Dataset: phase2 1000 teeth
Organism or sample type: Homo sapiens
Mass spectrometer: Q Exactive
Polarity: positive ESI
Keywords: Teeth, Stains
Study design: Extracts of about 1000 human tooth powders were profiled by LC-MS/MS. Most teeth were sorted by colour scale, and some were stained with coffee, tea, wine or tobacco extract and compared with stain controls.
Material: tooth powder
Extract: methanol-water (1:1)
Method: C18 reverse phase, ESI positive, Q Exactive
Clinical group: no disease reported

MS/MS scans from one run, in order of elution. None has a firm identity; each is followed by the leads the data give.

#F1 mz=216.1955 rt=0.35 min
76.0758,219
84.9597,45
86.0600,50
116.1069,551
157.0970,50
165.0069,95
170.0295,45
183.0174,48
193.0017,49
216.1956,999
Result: Likely formula C12H25NO2 ([M+H]+, ion C12H26NO2+). This scan alone may not settle the call.
Ranked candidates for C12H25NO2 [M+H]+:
0.30 1-(2-hydroxypropyl)-2,2,6,6-tetramethylpiperidin-4-ol, CC(O)CN1C(C)(C)CC(O)CC1(C)C
0.07 1-(3-hydroxypropyl)-2,2,6,6-tetramethylpiperidin-4-ol, CC1(C)CC(O)CC(C)(C)N1CCCO (in silico)
0.03 1-(2-methoxyethyl)-2,2,6,6-tetramethylpiperidin-4-ol, COCCN1C(C)(C)CC(O)CC1(C)C
0.60 none of these
Annotated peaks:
m/z 76.0758 C3H10NO+
m/z 86.0600 C4H8NO+
m/z 116.1069 C6H14NO+
m/z 216.1956 precursor

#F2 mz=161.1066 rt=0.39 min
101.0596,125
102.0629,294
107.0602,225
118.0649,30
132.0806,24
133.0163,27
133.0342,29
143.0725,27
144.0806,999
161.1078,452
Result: Likely Anatabine, C1=CCC(c2cccnc2)NC1 (C10H12N2, [M+H]+).
Ranked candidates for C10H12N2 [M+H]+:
0.77 Anatabine, C1=CCC(c2cccnc2)NC1
0.23 none of these
Annotated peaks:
m/z 107.0602 C6H7N2+ loss of C4H6
m/z 144.0806 C10H10N+ loss of NH3
m/z 161.1078 precursor

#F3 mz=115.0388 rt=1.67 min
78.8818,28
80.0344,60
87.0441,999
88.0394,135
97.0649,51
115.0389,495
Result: Likely formula C5H6O3 ([M+H]+, ion C5H7O3+).
Ranked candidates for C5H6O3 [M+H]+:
0.10 CC1=C(O)C(=O)CO1
0.90 none of these
Annotated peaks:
m/z 87.0441 C4H7O2+ loss of CO
m/z 115.0389 precursor

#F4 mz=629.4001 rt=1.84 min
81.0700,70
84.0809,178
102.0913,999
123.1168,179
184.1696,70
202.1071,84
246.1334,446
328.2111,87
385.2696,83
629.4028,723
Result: Ion formula probably C32H57N2O10+.
Ranked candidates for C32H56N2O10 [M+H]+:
0.14 CC1(C)CC(OC(=O)CCC(=O)OCCOC(=O)CCC(=O)OC2CC(C)(C)N(CCO)C(C)(C)C2)CC(C)(C)N1CCO (in silico)
0.86 none of these
Annotated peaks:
m/z 81.0700 C6H9+
m/z 84.0809 C5H10N+
m/z 102.0913 C5H12NO+
m/z 123.1168 C9H15+
m/z 184.1696 C11H22NO+
m/z 202.1071 C9H16NO4+
m/z 246.1334 C11H20NO5+
m/z 328.2111 C17H30NO5+
m/z 385.2696 C20H37N2O5+
m/z 629.4028 precursor

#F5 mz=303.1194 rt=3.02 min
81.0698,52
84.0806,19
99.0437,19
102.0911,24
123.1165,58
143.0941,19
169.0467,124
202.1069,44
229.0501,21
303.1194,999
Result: Low-mass fragments fit 123.1165 C9H15+, 102.0911 C5H12NO+, 99.0437 C5H7O2+, 84.0806 C5H10N+, 81.0698 C6H9+. No confident formula. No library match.

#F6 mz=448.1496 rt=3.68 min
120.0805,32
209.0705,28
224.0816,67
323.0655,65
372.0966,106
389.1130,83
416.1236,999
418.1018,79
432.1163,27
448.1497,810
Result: Precursor loses CH4O to 416.1236. Formula candidates: C24H22N3O6+ (score 0.76, explains 86%). Top candidate: [M+H]+ of C24H21N3O6. Assuming C24H22N3O6+: fragments: 418.1018 C22H16N3O6+, 416.1236 C23H18N3O5+, 389.1130 C22H17N2O5+, 372.0966 C21H14N3O4+, 323.0655 C17H11N2O5+, 224.0816 C13H10N3O+. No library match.

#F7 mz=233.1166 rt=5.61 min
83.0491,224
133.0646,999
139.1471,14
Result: Likely formula C14H16O3 ([M+H]+, ion C14H17O3+).
Annotated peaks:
m/z 83.0491 C5H7O+
m/z 133.0646 C9H9O+
